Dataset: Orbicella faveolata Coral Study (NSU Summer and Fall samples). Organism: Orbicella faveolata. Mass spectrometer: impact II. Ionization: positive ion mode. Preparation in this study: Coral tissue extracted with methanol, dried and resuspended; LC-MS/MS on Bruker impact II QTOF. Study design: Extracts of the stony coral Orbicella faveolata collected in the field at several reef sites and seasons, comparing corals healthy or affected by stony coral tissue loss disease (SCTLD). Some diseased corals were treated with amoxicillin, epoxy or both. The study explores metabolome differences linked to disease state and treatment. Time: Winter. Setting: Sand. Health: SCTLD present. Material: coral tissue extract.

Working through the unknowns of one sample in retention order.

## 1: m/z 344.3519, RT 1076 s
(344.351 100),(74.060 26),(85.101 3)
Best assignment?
Likely formula C21H45NO2 ([M+H]+, ion C21H46NO2+).
Annotated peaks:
- 344.351 precursor
- 85.101 C6H13+
- 74.060 C3H8NO+
Ranked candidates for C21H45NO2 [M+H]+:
- 1-amino-3-octadecoxypropan-2-ol, CCCCCCCCCCCCCCCCCCOCC(O)CN (0.11)
- 2-amino-3-octadecoxypropan-1-ol, CCCCCCCCCCCCCCCCCCOCC(N)CO (0.04)
- none of these (0.85)

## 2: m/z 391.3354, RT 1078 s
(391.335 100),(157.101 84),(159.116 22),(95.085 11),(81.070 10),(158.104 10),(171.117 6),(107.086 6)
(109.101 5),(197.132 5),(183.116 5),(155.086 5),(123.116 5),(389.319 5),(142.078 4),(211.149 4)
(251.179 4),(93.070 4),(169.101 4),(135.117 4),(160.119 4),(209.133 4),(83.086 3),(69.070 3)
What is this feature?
Ion formula probably C29H43+. This ion alone may not settle the call.
Annotated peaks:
- 391.335 precursor
- 251.179 C19H23+
- 211.149 C16H19+
- 209.133 C16H17+
- 197.132 C15H17+
- 183.116 C14H15+
- 171.117 C13H15+
- 169.101 C13H13+
- 159.116 C12H15+
- 157.101 C12H13+
- 155.086 C12H11+
- 135.117 C10H15+
- 123.116 C9H15+
- 109.101 C8H13+
- 107.086 C8H11+
- 95.085 C7H11+
- 93.070 C7H9+
- 81.070 C6H9+

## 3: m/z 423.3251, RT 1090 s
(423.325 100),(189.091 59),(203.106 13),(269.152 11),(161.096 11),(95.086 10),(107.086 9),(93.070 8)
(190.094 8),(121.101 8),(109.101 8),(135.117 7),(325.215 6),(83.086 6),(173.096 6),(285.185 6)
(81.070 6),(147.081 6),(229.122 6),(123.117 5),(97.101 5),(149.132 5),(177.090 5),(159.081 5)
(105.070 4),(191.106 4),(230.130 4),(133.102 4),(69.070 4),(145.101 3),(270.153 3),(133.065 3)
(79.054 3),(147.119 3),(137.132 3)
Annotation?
Likely formula C29H42O2 ([M+H]+, ion C29H43O2+). Class: Steroids and steroid derivatives.
Annotated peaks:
- 423.325 precursor
- 285.185 C19H25O2+
- 229.122 C15H17O2+
- 203.106 C13H15O2+
- 189.091 C12H13O2+
- 177.090 C11H13O2+
- 173.096 C12H13O+
- 161.096 C11H13O+
- 159.081 C11H11O+
- 149.132 C11H17+
- 147.081 C10H11O+
- 145.101 C11H13+
- 137.132 C10H17+
- 135.117 C10H15+
- 133.065 C9H9O+
- 123.117 C9H15+
- 121.101 C9H13+
- 109.101 C8H13+
- 107.086 C8H11+
- 105.070 C8H9+
- 97.101 C7H13+
- 95.086 C7H11+
- 93.070 C7H9+
- 83.086 C6H11+
- 81.070 C6H9+
- 79.054 C6H7+
- 69.070 C5H9+

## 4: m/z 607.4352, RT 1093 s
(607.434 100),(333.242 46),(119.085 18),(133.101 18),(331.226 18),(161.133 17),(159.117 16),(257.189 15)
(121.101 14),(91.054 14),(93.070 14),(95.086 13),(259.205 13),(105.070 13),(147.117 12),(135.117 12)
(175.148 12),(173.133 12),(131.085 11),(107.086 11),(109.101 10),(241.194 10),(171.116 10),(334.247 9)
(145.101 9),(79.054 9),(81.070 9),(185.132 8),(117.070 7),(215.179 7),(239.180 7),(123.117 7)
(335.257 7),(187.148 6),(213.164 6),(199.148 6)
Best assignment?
Ion formula probably C39H59O5+.
Annotated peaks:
- 607.434 precursor
- 333.242 C21H33O3+
- 259.205 C18H27O+
- 257.189 C18H25O+
- 239.180 C18H23+
- 215.179 C16H23+
- 213.164 C16H21+
- 199.148 C15H19+
- 187.148 C14H19+
- 175.148 C13H19+
- 173.133 C13H17+
- 171.116 C13H15+
- 161.133 C12H17+
- 159.117 C12H15+
- 147.117 C11H15+
- 145.101 C11H13+
- 135.117 C10H15+
- 133.101 C10H13+
- 131.085 C10H11+
- 123.117 C9H15+
- 121.101 C9H13+
- 119.085 C9H11+
- 117.070 C9H9+
- 109.101 C8H13+
- 107.086 C8H11+
- 105.070 C8H9+
- 95.086 C7H11+
- 93.070 C7H9+
- 91.054 C7H7+
- 81.070 C6H9+
- 79.054 C6H7+

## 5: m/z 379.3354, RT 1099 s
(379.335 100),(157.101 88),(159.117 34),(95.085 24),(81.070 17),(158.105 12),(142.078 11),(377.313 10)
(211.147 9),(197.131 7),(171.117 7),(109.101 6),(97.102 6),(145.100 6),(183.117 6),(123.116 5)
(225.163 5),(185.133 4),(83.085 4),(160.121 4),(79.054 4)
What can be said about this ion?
Ion formula probably C28H43+.
Annotated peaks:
- 379.335 precursor
- 185.133 C14H17+
- 183.117 C14H15+
- 171.117 C13H15+
- 159.117 C12H15+
- 157.101 C12H13+
- 142.078 C11H10+•
- 123.116 C9H15+
- 109.101 C8H13+
- 97.102 C7H13+
- 95.085 C7H11+
- 83.085 C6H11+
- 81.070 C6H9+
- 79.054 C6H7+
Ranked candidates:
- Cc1c2c(cc3c1CCC1(C)C3CCC1C(C)CCC(C)C(C)C)CC(O)CC2 as [M+H-H2O]+ (0.07)
- Cc1c2c(cc3c1CCC1(C)C3CCC1C(C)CCC(C)C(C)C)CCC=C2 as [M+H]+ (0.06)
- none of these (0.87)

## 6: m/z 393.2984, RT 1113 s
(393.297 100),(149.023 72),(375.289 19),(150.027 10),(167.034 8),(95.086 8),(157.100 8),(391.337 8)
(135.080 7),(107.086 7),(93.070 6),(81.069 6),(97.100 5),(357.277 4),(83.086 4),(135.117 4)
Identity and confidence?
Likely formula C22H42O4 ([M+Na]+, ion C22H42NaO4+).

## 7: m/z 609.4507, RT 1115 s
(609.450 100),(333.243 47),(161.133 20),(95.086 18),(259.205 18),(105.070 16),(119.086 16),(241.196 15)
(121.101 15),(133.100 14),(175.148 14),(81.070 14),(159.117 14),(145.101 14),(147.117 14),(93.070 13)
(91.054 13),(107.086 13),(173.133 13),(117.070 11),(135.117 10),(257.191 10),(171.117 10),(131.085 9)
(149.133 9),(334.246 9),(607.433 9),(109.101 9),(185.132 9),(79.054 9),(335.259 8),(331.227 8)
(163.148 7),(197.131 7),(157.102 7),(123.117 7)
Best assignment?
Ion formula probably C39H61O5+.
Annotated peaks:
- 609.450 precursor
- 335.259 C21H35O3+
- 333.243 C21H33O3+
- 331.227 C21H31O3+
- 259.205 C18H27O+
- 257.191 C18H25O+
- 241.196 C18H25+
- 185.132 C14H17+
- 175.148 C13H19+
- 173.133 C13H17+
- 171.117 C13H15+
- 163.148 C12H19+
- 161.133 C12H17+
- 159.117 C12H15+
- 157.102 C12H13+
- 149.133 C11H17+
- 147.117 C11H15+
- 145.101 C11H13+
- 135.117 C10H15+
- 133.100 C10H13+
- 131.085 C10H11+
- 123.117 C9H15+
- 121.101 C9H13+
- 119.086 C9H11+
- 117.070 C9H9+
- 109.101 C8H13+
- 107.086 C8H11+
- 105.070 C8H9+
- 95.086 C7H11+
- 93.070 C7H9+
- 91.054 C7H7+
- 81.070 C6H9+
- 79.054 C6H7+

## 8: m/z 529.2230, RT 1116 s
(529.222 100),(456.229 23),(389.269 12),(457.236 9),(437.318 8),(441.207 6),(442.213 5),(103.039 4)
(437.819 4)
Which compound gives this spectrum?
Ion formula probably C33H29N4O3+. A better scan would help confirm this.

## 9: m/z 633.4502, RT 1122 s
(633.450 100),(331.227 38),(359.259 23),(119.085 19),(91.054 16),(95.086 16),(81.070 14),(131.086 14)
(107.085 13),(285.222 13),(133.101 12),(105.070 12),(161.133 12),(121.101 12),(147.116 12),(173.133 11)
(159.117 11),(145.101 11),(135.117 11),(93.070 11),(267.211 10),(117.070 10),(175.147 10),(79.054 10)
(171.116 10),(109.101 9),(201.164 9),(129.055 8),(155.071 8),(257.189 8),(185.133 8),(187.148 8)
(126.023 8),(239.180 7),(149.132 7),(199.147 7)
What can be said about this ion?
Ion formula probably C41H61O5+.
Annotated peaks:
- 633.450 precursor
- 359.259 C23H35O3+
- 331.227 C21H31O3+
- 285.222 C20H29O+
- 267.211 C20H27+
- 239.180 C18H23+
- 201.164 C15H21+
- 187.148 C14H19+
- 185.133 C14H17+
- 173.133 C13H17+
- 161.133 C12H17+
- 159.117 C12H15+
- 155.071 C8H11O3+
- 149.132 C11H17+
- 147.116 C11H15+
- 145.101 C11H13+
- 135.117 C10H15+
- 133.101 C10H13+
- 131.086 C10H11+
- 129.055 C6H9O3+
- 121.101 C9H13+
- 119.085 C9H11+
- 117.070 C9H9+
- 109.101 C8H13+
- 107.085 C8H11+
- 105.070 C8H9+
- 95.086 C7H11+
- 93.070 C7H9+
- 91.054 C7H7+
- 81.070 C6H9+
- 79.054 C6H7+

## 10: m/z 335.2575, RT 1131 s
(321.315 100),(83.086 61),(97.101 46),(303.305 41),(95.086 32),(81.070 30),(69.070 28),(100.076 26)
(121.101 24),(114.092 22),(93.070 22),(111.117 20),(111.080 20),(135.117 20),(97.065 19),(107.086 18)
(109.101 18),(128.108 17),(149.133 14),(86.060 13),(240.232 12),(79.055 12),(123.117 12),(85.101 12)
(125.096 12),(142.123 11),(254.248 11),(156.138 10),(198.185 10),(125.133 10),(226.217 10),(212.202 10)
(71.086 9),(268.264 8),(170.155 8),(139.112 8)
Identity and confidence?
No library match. No formula scored well. By mass alone: 170.155 C10H20NO+, 149.133 C11H17+, 142.123 C8H16NO+, 139.112 C9H15O+, 135.117 C10H15+, 128.108 C7H14NO+, 125.133 C9H17+, 125.096 C8H13O+, 123.117 C9H15+, 121.101 C9H13+, 114.092 C6H12NO+, 111.117 C8H15+, 111.080 C7H11O+, 109.101 C8H13+, 107.086 C8H11+, 100.076 C5H10NO+, 97.101 C7H13+, 97.065 C6H9O+, 95.086 C7H11+, 93.070 C7H9+, 86.060 C4H8NO+, 85.101 C6H13+, 83.086 C6H11+, 81.070 C6H9+, 79.055 C6H7+, 71.086 C5H11+, 69.070 C5H9+.

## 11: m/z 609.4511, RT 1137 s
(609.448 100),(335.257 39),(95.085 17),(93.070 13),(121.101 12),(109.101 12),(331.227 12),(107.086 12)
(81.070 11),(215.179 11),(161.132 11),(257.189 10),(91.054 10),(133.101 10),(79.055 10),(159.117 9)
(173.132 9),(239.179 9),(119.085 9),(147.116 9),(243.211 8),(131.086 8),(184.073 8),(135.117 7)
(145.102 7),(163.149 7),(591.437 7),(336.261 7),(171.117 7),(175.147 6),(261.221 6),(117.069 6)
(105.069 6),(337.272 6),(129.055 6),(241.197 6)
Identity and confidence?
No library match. No formula scored well. By mass alone: 173.132 C13H17+, 171.117 C13H15+, 163.149 C12H19+, 159.117 C12H15+, 145.102 C11H13+, 135.117 C10H15+, 133.101 C10H13+, 131.086 C10H11+, 129.055 C6H9O3+, 121.101 C9H13+, 109.101 C8H13+, 107.086 C8H11+, 95.085 C7H11+, 93.070 C7H9+, 91.054 C7H7+, 81.070 C6H9+, 79.055 C6H7+. Often a marker: 91.054 (benzyl or tropylium); isomers are possible.

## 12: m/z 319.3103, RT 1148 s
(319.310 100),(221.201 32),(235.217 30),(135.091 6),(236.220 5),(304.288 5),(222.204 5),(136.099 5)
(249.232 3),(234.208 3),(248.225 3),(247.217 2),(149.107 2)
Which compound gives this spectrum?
Ion formula probably C21H39N2+.
Annotated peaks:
- 319.310 precursor
- 304.288 C20H36N2+•
- 247.217 C16H27N2+ (loss of C5H12)
- 235.217 C15H27N2+ (loss of C6H12)
- 221.201 C14H25N2+ (loss of C7H14)
- 149.107 C9H13N2+
- 136.099 C8H12N2+•
- 135.091 C8H11N2+

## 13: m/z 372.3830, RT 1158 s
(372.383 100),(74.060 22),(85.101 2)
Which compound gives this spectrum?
Likely formula C23H49NO2 ([M+H]+, ion C23H50NO2+).
Annotated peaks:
- 372.383 precursor
- 85.101 C6H13+
- 74.060 C3H8NO+

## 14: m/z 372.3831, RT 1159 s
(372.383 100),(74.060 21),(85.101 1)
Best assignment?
Likely formula C23H49NO2 ([M+H]+, ion C23H50NO2+).
Annotated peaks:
- 372.383 precursor
- 85.101 C6H13+
- 74.060 C3H8NO+

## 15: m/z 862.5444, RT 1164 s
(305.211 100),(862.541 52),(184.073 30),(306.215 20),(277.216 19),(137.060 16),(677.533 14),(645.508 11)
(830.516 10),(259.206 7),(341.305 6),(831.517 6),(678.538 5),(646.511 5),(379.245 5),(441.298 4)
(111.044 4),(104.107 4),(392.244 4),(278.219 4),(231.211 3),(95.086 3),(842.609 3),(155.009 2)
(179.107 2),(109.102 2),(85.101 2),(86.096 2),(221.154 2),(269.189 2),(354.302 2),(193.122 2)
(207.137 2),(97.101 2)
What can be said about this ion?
Ion formula probably C44H81NO13P+.
Annotated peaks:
- 862.541 precursor
- 830.516 C43H77NO12P+ (loss of CH4O)
- 645.508 C40H69O6+
- 441.298 C21H46O7P+
- 341.305 C21H41O3+
- 305.211 C19H29O3+
- 277.216 C18H29O2+
- 259.206 C18H27O+
- 184.073 C5H15NO4P+
- 137.060 C8H9O2+
- 111.044 C6H7O2+
- 104.107 C5H14NO+
Ranked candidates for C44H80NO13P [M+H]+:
- CCCCCCCCCCCCCCCCCC(=O)OCC(COP(=O)(O)OCC(N)C(=O)O)OC(=O)CCCCCCC1C(O)CC(=O)C1C=CC(O)CCCCC (0.07)
- CCCCCCCCCCCCCCCCCC(=O)OC(COC(=O)CCCCCCC1C(=O)CC(O)C1C=CC(O)CCCCC)COP(=O)(O)OCC(N)C(=O)O (0.05)
- none of these (0.88)
